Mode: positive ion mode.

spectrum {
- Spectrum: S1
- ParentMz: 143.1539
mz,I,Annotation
143.1537,1000,C8H19N2+ precursor
101.1077,124,C5H13N2+ loss of C3H6
84.0815,105,C5H10N+ loss of C3H9N
59.0637,77,
102.0919,56,
60.0458,27,
125.1022,14,
83.0002,9,
}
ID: Ion C8H19N2+, likely [M+H]+ of C8H18N2; structure open. Likely class: Organonitrogen compounds. Retention time: 1.7 min.
Candidates for C8H18N2 [M+H]+, with the chance of each: 0.06 N,N'-di(propan-2-yl)ethene-1,2-diamine, CC(C)NC=CNC(C)C | 0.06 N,N'-di(propan-2-yl)ethanimidamide, CC(=NC(C)C)NC(C)C | 0.88 not listed

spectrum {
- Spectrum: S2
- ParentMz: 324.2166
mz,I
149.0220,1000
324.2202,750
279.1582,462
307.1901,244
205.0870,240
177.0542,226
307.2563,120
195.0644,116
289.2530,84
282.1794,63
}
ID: Ion formula probably C18H30NO4+. This scan alone may not settle the call. Retention time: 1.7 min.

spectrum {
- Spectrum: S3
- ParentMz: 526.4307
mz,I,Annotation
526.4316,1000,C27H60NO8+ precursor
509.4034,259,C27H57O8+ loss of NH3
229.2156,87,C14H29O2+
483.2549,57,
385.2735,38,
375.3087,24,
483.2256,22,
89.0601,21,
133.0839,21,
317.2745,20,
327.1987,16,C14H31O8+
177.1132,16,
164.0031,14,
85.1025,13,
341.3094,12,
363.2873,12,
131.1041,11,
}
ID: Ion C27H60NO8+, likely [M+NH4]+ of C27H56O8; structure open. Likely class: Organooxygen compounds. This scan alone may not settle the call. Retention time: 1.7 min.
Candidates for C27H56O8 [M+NH4]+, with the chance of each: 0.26 CCCCCCCCCCCCCOCCOCCOCCOCCOCCOCCOCCO | 0.10 CC(C)CCCCCCCCCCOCCOCCOCCOCCOCCOCCOCCO | 0.64 not listed

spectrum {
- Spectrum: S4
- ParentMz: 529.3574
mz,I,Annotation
529.3562,1000,C30H49N4O2S+ precursor
408.2928,458,C24H42NO2S+
122.0714,385,C6H8N3+
126.0370,23,C6H8NS+
}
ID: Ion C30H49N4O2S+, likely [M]+ of C30H49N4O2S; structure open. Retention time: 1.8 min.
Candidates for C30H49N4O2S [M]+, with the chance of each: 0.14 CCCCCCCCC=CCCCCCCCC(=O)OCCc1sc[n+](Cc2cnc(C)nc2N)c1C (in silico) | 0.86 not listed

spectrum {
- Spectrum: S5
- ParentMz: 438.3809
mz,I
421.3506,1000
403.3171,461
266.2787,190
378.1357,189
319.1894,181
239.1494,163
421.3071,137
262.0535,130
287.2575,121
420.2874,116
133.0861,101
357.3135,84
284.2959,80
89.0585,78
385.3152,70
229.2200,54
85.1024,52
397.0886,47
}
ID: Ion formula probably C23H52NO6+. This scan alone may not settle the call. Retention time: 1.9 min.

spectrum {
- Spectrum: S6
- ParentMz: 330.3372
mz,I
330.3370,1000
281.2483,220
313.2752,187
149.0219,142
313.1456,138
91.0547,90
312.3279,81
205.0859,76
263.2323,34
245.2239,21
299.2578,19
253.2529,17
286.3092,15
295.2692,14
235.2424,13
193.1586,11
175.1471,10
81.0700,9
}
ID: Ion formula probably C20H44NO2+. Retention time: 2.5 min.

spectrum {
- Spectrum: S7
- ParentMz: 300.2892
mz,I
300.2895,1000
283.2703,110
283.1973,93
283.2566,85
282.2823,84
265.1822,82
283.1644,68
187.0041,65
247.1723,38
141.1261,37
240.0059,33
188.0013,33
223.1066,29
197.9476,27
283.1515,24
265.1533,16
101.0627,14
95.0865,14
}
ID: Ion C18H38NO2+, likely [M+H]+ of C18H37NO2; structure open. Retention time: 2.6 min.

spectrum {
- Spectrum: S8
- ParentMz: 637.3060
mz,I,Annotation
637.3046,1000,C33H51O8P2+ precursor
581.2430,806,C29H43O8P2+ loss of C4H8
525.1808,297,C25H35O8P2+
393.0869,103,C15H23O8P2+
337.0242,89,
469.1181,62,C21H27O8P2+
}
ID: Ion formula probably C33H51O8P2+. Another ion of the same compound would help confirm this. Retention time: 2.7 min.

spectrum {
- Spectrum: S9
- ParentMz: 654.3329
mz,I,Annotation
637.3043,1000,C33H51O8P2+ loss of NH3
581.2419,290,C29H43O8P2+ loss of C4H11N
525.1797,113,C25H35O8P2+
654.3305,111,C33H54NO8P2+ precursor
393.0871,46,C15H23O8P2+
}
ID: Tentatively CC(C)(C)c1ccc(OP2(=O)OCC3(CO2)COP(=O)(Oc2ccc(C(C)(C)C)cc2C(C)(C)C)OC3)c(C(C)(C)C)c1 (C33H50O8P2, [M+NH4]+). Retention time: 2.7 min.
Candidates for C33H50O8P2 [M+NH4]+, with the chance of each: 0.63 CC(C)(C)c1ccc(OP2(=O)OCC3(CO2)COP(=O)(Oc2ccc(C(C)(C)C)cc2C(C)(C)C)OC3)c(C(C)(C)C)c1 | 0.37 not listed

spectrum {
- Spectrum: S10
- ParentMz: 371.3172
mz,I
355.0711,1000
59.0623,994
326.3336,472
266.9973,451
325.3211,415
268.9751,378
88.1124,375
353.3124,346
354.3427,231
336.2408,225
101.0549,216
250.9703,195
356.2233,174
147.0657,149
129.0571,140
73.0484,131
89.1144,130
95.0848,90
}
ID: Ion formula probably C22H43O4+. This scan alone may not settle the call. Retention time: 3.0 min.

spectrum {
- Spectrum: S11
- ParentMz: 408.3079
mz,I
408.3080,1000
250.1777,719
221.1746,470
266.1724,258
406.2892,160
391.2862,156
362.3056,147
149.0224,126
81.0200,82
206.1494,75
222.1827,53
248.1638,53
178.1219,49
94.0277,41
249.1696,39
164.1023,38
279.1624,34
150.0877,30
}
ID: Ion formula probably C24H42NO4+. This scan alone may not settle the call. Retention time: 3.0 min.

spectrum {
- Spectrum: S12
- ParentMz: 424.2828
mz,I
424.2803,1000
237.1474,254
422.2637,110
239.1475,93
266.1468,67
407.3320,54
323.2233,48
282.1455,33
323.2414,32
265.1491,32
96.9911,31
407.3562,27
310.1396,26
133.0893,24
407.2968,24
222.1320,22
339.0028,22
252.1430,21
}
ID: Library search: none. Candidate ion formulas, none certain: C20H43NO6P+, score 0.31. Retention time: 3.0 min.

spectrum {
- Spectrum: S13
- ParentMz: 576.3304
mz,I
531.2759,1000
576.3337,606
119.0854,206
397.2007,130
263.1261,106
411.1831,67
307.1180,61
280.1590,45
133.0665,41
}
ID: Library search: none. Formula: undetermined. Precursor loses C2H7N to 531.2759. Small ions: 119.0854 C9H11+. Retention time: 3.1 min.

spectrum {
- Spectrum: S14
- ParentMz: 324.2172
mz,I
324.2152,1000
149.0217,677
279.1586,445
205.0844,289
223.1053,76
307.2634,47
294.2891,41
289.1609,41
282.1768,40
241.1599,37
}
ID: Ion formula probably C18H30NO4+. This spectrum alone may not be enough to confirm it. Retention time: 3.1 min.

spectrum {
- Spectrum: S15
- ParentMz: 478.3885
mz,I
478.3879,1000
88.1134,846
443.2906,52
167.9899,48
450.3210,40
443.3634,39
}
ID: Ion formula probably C29H52NO4+. This scan alone may not settle the call. Retention time: 3.1 min.

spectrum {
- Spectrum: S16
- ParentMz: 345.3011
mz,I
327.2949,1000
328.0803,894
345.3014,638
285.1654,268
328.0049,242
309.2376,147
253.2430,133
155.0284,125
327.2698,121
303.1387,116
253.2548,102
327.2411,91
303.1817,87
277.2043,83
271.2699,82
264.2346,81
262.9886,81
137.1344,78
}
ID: Ion formula probably C20H41O4+. This scan alone may not settle the call. Retention time: 3.3 min.

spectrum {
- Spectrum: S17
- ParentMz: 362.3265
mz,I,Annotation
327.2883,1000,C20H39O3+ loss of H2O + NH3
345.3001,658,C20H41O4+ loss of NH3
253.2518,176,C17H33O+
309.2473,51,
109.1004,46,C8H13+
277.2156,43,
85.1013,41,C6H13+
}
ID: Probably MG 17:0, C20H40O4, as [M+NH4]+. Retention time: 3.3 min.

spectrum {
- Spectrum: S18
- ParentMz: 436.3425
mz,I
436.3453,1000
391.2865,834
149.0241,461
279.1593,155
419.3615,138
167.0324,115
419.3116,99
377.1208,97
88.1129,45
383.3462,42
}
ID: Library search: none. Formula: undetermined. Precursor loses C2H7N to 391.2865. Small ions: 88.1129 C5H14N+. Retention time: 3.3 min.

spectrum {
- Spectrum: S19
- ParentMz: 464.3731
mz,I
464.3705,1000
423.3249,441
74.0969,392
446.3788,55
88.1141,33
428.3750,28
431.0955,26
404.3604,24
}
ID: Ion formula probably C28H50NO4+. This scan alone may not settle the call. Retention time: 3.5 min.

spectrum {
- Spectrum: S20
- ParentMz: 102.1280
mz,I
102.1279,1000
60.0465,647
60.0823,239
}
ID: Ion formula probably C6H16N+. Retention time: 4.3 min.

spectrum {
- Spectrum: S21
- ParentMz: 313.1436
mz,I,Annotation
149.0229,1000,C8H5O3+
91.0549,838,C7H7+
313.1407,573,C19H21O4+ precursor
205.0846,325,C12H13O3+
}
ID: Likely Benzyl butyl phthalate, CCCCOC(=O)c1ccccc1C(=O)OCc1ccccc1 or a close isomer (C19H20O4, [M+H]+). Retention time: 4.5 min.
Candidates for C19H20O4 [M+H]+, with the chance of each: 0.45 Benzyl butyl phthalate, CCCCOC(=O)c1ccccc1C(=O)OCc1ccccc1 | 0.55 not listed

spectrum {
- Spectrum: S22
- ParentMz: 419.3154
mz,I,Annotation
419.3166,1000,C26H43O4+ precursor
149.0225,620,C8H5O3+
293.1734,177,C17H25O4+
71.0871,140,
127.1476,137,C9H19+
275.1620,134,C17H23O3+
85.1022,66,C6H13+
57.0745,58,
167.0390,54,
}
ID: Likely Diisononyl phthalate, CC(C)CCCCCCOC(=O)c1ccccc1C(=O)OCCCCCCC(C)C or a close isomer (C26H42O4, [M+H]+). Retention time: 4.5 min.
Candidates for C26H42O4 [M+H]+, with the chance of each: 0.76 Diisononyl phthalate, CC(C)CCCCCCOC(=O)c1ccccc1C(=O)OCCCCCCC(C)C | 0.08 Bis(3,5,5-trimethylhexyl) phthalate, CC(CCOC(=O)c1ccccc1C(=O)OCCC(C)CC(C)(C)C)CC(C)(C)C | 0.16 not listed

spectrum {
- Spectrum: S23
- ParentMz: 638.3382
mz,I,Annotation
621.3114,1000,C33H51O7P2+ loss of NH3
509.1852,223,C25H35O7P2+
638.3377,213,C33H54NO7P2+ precursor
565.2468,176,C29H43O7P2+ loss of C4H11N
453.1238,55,C21H27O7P2+
335.1789,41,
}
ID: Ion formula probably C33H54NO7P2+. Retention time: 4.6 min.
Candidates for C33H50O7P2 [M+NH4]+, with the chance of each: 0.39 CC(C)(C)c1ccc(OP2OCC3(CO2)COP(=O)(Oc2ccc(C(C)(C)C)cc2C(C)(C)C)OC3)c(C(C)(C)C)c1 | 0.61 not listed

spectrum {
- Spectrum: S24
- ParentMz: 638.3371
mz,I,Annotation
621.3112,1000,C33H51O7P2+ loss of NH3
565.2490,399,C29H43O7P2+ loss of C4H11N
509.1860,339,C25H35O7P2+
638.3379,156,C33H54NO7P2+ precursor
453.1241,132,C21H27O7P2+
335.1786,130,
279.1156,89,
271.2068,79,C19H27O+
223.0527,66,
}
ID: Ion formula probably C33H54NO7P2+. Retention time: 4.8 min.
Candidates for C33H50O7P2 [M+NH4]+, with the chance of each: 0.39 CC(C)(C)c1ccc(OP2OCC3(CO2)COP(=O)(Oc2ccc(C(C)(C)C)cc2C(C)(C)C)OC3)c(C(C)(C)C)c1 | 0.61 not listed

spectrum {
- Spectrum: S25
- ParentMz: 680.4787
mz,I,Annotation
663.4534,1000,C42H64O4P+ loss of NH3
607.3909,519,C38H56O4P+ loss of C4H11N
551.3286,327,C34H48O4P+
495.2659,237,C30H40O4P+
680.4808,141,C42H67NO4P+ precursor
439.2043,83,C26H32O4P+
}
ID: Tentatively Tris(2,4-di-tert-butylphenyl)phosphate, CC(C)(C)c1ccc(OP(=O)(Oc2ccc(C(C)(C)C)cc2C(C)(C)C)Oc2ccc(C(C)(C)C)cc2C(C)(C)C)c(C(C)(C)C)c1 (C42H63O4P, [M+NH4]+). Retention time: 7.6 min.
Candidates for C42H63O4P [M+NH4]+, with the chance of each: 0.59 Tris(2,4-di-tert-butylphenyl)phosphate, CC(C)(C)c1ccc(OP(=O)(Oc2ccc(C(C)(C)C)cc2C(C)(C)C)Oc2ccc(C(C)(C)C)cc2C(C)(C)C)c(C(C)(C)C)c1 | 0.04 tris(3,5-ditert-butylphenyl) phosphate, CC(C)(C)c1cc(OP(=O)(Oc2cc(C(C)(C)C)cc(C(C)(C)C)c2)Oc2cc(C(C)(C)C)cc(C(C)(C)C)c2)cc(C(C)(C)C)c1 | 0.37 not listed

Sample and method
Species: Homo sapiens
Material: cultured hepatoma cells
Genotype: PPP1R3B overexpression
Method: positive mode QTOF lipidomics
Medium: delipidated serum DMEM
Strain: HuH-7 Lok
Treatment: oleic acid 200 uM
Time: 24 h
Study: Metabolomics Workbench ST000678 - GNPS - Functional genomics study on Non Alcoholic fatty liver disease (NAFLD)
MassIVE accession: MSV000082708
